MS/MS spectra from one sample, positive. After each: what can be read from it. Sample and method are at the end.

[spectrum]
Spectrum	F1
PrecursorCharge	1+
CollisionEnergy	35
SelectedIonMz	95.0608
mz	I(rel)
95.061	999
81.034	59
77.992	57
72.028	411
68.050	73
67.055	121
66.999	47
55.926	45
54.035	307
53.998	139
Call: Small ions: 68.050 C4H6N+, 67.055 C5H7+. The spectrum may be mixed. RT = 222 s

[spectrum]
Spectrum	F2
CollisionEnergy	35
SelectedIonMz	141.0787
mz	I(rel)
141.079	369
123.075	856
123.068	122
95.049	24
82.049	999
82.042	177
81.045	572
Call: Small ions: 81.045 C4H5N2+. The spectrum may be mixed. RT = 209 s

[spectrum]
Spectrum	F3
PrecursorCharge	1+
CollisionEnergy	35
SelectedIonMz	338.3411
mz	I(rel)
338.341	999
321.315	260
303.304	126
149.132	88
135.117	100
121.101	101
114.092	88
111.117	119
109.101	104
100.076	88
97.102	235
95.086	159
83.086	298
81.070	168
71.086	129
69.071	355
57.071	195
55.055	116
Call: Ion C22H44NO+, likely [M+H]+ of C22H43NO; structure open. Class: Fatty Acyls. RT = 217 s.
Annotated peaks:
- m/z 55.055 C4H7+
- m/z 57.071 C4H9+
- m/z 69.071 C5H9+
- m/z 71.086 C5H11+
- m/z 81.070 C6H9+
- m/z 83.086 C6H11+
- m/z 95.086 C7H11+
- m/z 97.102 C7H13+
- m/z 100.076 C5H10NO+
- m/z 109.101 C8H13+
- m/z 111.117 C8H15+
- m/z 114.092 C6H12NO+
- m/z 121.101 C9H13+
- m/z 135.117 C10H15+
- m/z 149.132 C11H17+ loss of C11H27NO
- m/z 338.341 C22H44NO+ (precursor)

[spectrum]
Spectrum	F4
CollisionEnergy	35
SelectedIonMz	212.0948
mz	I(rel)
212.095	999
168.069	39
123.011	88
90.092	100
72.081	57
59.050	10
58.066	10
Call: The ion is C7H18NO4S+. RT = 209 s.
Annotated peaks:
- m/z 58.066 C3H8N+ loss of C4H10O4S
- m/z 59.050 C3H7O+ loss of C4H11NO3S
- m/z 72.081 C4H10N+ loss of C3H8O4S
- m/z 90.092 C4H12NO+ loss of C3H6O3S
- m/z 123.011 C3H7O3S+ loss of C4H11NO
- m/z 168.069 C5H14NO3S+ loss of C2H4O
- m/z 212.095 C7H18NO4S+ (precursor)
Chance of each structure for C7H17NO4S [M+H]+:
- 0.30 C[N+](C)(CCO)CCCS(=O)(=O)[O-]
- 0.70 not listed

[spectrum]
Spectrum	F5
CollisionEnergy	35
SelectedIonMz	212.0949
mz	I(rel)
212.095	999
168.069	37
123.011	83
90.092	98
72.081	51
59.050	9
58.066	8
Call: The ion is C7H18NO4S+. Class: Organic sulfonic acids and derivatives. RT = 223 s.
Annotated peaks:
- m/z 58.066 C3H8N+ loss of C4H10O4S
- m/z 59.050 C3H7O+ loss of C4H11NO3S
- m/z 72.081 C4H10N+ loss of C3H8O4S
- m/z 90.092 C4H12NO+ loss of C3H6O3S
- m/z 123.011 C3H7O3S+ loss of C4H11NO
- m/z 168.069 C5H14NO3S+ loss of C2H4O
- m/z 212.095 C7H18NO4S+ (precursor)
Chance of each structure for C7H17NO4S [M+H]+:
- 0.30 C[N+](C)(CCO)CCCS(=O)(=O)[O-]
- 0.70 not listed

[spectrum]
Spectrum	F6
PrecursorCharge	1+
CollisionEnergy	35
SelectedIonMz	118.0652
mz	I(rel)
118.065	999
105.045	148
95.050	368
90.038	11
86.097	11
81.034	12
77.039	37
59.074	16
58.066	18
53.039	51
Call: Tentative composition C8H8N+. RT = 217 s

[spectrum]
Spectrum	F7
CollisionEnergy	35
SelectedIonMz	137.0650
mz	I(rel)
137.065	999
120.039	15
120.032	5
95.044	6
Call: The ion is C5H6N5+. The selected precursor is its M+1 isotope peak. RT = 213 s

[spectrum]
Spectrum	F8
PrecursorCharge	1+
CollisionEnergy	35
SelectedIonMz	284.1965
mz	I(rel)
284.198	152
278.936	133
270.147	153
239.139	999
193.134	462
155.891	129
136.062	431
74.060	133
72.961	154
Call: Tentative composition C14H26N3O3+. A better scan would help confirm this. RT = 200 s.
Annotated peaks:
- m/z 74.060 C3H8NO+
- m/z 193.134 C11H17N2O+ loss of C3H9NO2
- m/z 239.139 C12H19N2O3+ loss of C2H7N
- m/z 284.198 C14H26N3O3+ (precursor)

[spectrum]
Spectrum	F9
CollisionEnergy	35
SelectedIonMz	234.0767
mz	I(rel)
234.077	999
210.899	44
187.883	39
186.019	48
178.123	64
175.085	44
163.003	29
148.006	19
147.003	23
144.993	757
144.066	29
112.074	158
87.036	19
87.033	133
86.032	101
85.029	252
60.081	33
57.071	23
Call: [M+Na]+ of C7H17NO4S; best candidate, uncertain: C[N+](C)(CCO)CCCS(=O)(=O)[O-]. RT = 220 s.
Annotated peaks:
- m/z 60.081 C3H10N+ loss of C4H7NaO4S
- m/z 85.029 C4H5O2+ loss of C3H12NNaO2S
- m/z 112.074 C4H11NNaO+ loss of C3H6O3S
- m/z 144.993 C3H6NaO3S+ loss of C4H11NO
- m/z 234.077 C7H17NNaO4S+ (precursor)
Chance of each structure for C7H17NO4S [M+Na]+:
- 0.51 C[N+](C)(CCO)CCCS(=O)(=O)[O-]
- 0.49 not listed

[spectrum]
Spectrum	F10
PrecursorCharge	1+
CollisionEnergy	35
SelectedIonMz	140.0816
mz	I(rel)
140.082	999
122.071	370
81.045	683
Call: [M+H]+ of C6H9N3O, probably 4-Amino-5-hydroxymethyl-2-methylpyrimidine, Cc1ncc(CO)c(=N)[nH]1. Class: Diazines. RT = 223 s.
Annotated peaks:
- m/z 81.045 C4H5N2+ loss of C2H5NO
- m/z 122.071 C6H8N3+ loss of H2O
- m/z 140.082 C6H10N3O+ (precursor)
Chance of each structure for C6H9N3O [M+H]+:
- 0.80 4-Amino-5-hydroxymethyl-2-methylpyrimidine, Cc1ncc(CO)c(=N)[nH]1
- 0.20 not listed

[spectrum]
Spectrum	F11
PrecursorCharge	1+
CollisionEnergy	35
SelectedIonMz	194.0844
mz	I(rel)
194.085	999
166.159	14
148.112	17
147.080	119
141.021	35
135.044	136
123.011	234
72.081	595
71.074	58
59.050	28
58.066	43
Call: Tentative composition C7H16NO3S+. RT = 206 s.
Annotated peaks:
- m/z 58.066 C3H8N+ loss of C4H8O3S
- m/z 59.050 C3H7O+ loss of C4H9NO2S
- m/z 72.081 C4H10N+ loss of C3H6O3S
- m/z 123.011 C3H7O3S+ loss of C4H9N
- m/z 194.085 C7H16NO3S+ (precursor)

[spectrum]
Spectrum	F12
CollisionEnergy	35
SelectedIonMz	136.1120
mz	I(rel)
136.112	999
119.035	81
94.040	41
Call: Tentative composition C9H14N+. The spectrum may be mixed. RT = 209 s

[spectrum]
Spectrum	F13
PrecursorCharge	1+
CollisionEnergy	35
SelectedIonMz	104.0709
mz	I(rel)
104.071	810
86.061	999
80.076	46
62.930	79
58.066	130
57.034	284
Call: [M+H]+ of C4H9NO2, probably 3-aminoisobutanoic acid, CC(CN)C(=O)O. RT = 205 s.
Annotated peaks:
- m/z 57.034 C3H5O+ loss of CH5NO
- m/z 58.066 C3H8N+ loss of CH2O2
- m/z 86.061 C4H8NO+ loss of H2O
- m/z 104.071 C4H10NO2+ (precursor)
Chance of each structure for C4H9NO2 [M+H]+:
- 0.80 3-aminoisobutanoic acid, CC(CN)C(=O)O
- 0.20 not listed

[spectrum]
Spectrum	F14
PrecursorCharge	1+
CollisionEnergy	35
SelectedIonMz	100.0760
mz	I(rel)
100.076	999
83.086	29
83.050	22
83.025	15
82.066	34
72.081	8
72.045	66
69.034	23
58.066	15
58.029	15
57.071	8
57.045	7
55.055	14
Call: Ion C5H10NO+, likely [M+H]+ of C5H9NO; structure open. RT = 212 s.
Annotated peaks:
- m/z 55.055 C4H7+ loss of CH3NO
- m/z 57.071 C4H9+ loss of HNCO
- m/z 58.029 C2H4NO+ loss of C3H6
- m/z 58.066 C3H8N+ loss of C2H2O
- m/z 69.034 C4H5O+ loss of CH5N
- m/z 72.045 C3H6NO+ loss of C2H4
- m/z 72.081 C4H10N+ loss of CO
- m/z 82.066 C5H8N+ loss of H2O
- m/z 83.050 C5H7O+ loss of NH3
- m/z 100.076 C5H10NO+ (precursor)
Chance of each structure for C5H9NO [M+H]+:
- 0.17 Butyl isocyanate, CCCCN=C=O
- 0.07 4-ethylazetidin-2-one, CCC1CC(=O)N1
- 0.76 not listed

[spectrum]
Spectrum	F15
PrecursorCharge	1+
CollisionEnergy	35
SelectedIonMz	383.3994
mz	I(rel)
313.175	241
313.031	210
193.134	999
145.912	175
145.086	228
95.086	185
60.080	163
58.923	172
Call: Small ions: 95.086 C7H11+. Formula candidates: C24H51N2O+ (score 0.38, explains 35%). RT = 210 s

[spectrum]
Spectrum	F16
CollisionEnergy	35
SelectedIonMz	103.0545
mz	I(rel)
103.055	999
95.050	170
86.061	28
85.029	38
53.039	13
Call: The ion is C8H7+. A better scan would help confirm this. RT = 215 s

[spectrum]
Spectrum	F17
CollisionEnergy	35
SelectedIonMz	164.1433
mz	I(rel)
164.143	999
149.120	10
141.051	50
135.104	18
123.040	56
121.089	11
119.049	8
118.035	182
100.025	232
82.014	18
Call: Tentative composition C11H18N+. This spectrum alone may not be enough to confirm it. The spectrum may be mixed. RT = 201 s

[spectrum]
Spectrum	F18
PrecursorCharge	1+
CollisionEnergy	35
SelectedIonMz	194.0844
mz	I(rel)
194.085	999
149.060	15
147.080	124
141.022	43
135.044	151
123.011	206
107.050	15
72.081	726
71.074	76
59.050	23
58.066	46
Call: Tentative composition C7H16NO3S+. RT = 217 s.
Annotated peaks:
- m/z 58.066 C3H8N+ loss of C4H8O3S
- m/z 72.081 C4H10N+ loss of C3H6O3S
- m/z 123.011 C3H7O3S+ loss of C4H9N
- m/z 194.085 C7H16NO3S+ (precursor)

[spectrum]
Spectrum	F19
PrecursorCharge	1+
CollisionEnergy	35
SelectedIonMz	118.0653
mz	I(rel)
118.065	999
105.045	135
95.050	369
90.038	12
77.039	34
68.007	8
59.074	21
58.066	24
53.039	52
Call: Tentative composition C8H8N+. RT = 205 s

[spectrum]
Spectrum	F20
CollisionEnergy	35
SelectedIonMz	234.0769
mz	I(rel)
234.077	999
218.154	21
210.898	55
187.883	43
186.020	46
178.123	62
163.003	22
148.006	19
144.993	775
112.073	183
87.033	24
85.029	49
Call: [M+Na]+ of C7H17NO4S; best candidate, uncertain: C[N+](C)(CCO)CCCS(=O)(=O)[O-]. The spectrum may be mixed. RT = 204 s.
Annotated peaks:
- m/z 85.029 C4H5O2+ loss of C3H12NNaO2S
- m/z 112.073 C4H11NNaO+ loss of C3H6O3S
- m/z 144.993 C3H6NaO3S+ loss of C4H11NO
- m/z 234.077 C7H17NNaO4S+ (precursor)
Chance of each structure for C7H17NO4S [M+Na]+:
- 0.54 C[N+](C)(CCO)CCCS(=O)(=O)[O-]
- 0.46 not listed

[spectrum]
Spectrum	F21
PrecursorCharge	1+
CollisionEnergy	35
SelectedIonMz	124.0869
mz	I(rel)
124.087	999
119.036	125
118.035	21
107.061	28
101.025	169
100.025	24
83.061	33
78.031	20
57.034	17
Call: Mass differences fit NH3 to 107.061. Small ions: 107.061 C6H7N2+, 83.061 C4H7N2+, 57.034 C3H5O+. RT = 206 s

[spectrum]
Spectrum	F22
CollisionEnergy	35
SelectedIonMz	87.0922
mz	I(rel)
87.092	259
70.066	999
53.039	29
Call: Ion C4H11N2+, likely [M+H]+ of C4H10N2; structure open. RT = 210 s.
Annotated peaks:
- m/z 70.066 C4H8N+ loss of NH3
- m/z 87.092 C4H11N2+ (precursor)
Chance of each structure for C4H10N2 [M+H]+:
- 0.11 2-methylprop-1-ene-1,1-diamine, CC(C)=C(N)N
- 0.04 1-imino-2-methylpropan-2-amine, CC(C)(N)C=N
- 0.04 but-3-ene-1,1-diamine, C=CCC(N)N
- 0.04 2-(methylideneamino)propan-2-amine, C=NC(C)(C)N
- 0.03 pyrrolidin-3-amine, NC1CCNC1
- 0.74 not listed

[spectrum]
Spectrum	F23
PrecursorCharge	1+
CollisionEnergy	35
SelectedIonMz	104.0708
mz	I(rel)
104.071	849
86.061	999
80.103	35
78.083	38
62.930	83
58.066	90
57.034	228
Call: [M+H]+ of C4H9NO2, probably 3-aminoisobutanoic acid, CC(CN)C(=O)O. RT = 217 s.
Annotated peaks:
- m/z 57.034 C3H5O+ loss of CH5NO
- m/z 58.066 C3H8N+ loss of CH2O2
- m/z 86.061 C4H8NO+ loss of H2O
- m/z 104.071 C4H10NO2+ (precursor)
Chance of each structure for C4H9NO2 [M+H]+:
- 0.80 3-aminoisobutanoic acid, CC(CN)C(=O)O
- 0.20 not listed

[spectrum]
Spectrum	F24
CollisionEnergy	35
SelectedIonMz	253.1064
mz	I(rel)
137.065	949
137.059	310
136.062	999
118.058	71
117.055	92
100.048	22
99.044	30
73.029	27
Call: Small ions: 117.055 C5H9O3+. The spectrum may be mixed. RT = 215 s

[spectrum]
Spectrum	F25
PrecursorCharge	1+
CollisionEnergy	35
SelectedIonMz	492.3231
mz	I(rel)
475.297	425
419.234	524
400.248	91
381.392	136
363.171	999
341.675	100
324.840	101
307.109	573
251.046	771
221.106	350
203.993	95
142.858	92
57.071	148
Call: Ion C28H47NO4P+, likely [M+NH4]+ of C28H43O4P; structure open. RT = 206 s

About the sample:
Mass spectrometer: Q Exactive
Material: standard mix of compounds in water
Run type: standard
Method: HILIC positive mode DDA
Sample: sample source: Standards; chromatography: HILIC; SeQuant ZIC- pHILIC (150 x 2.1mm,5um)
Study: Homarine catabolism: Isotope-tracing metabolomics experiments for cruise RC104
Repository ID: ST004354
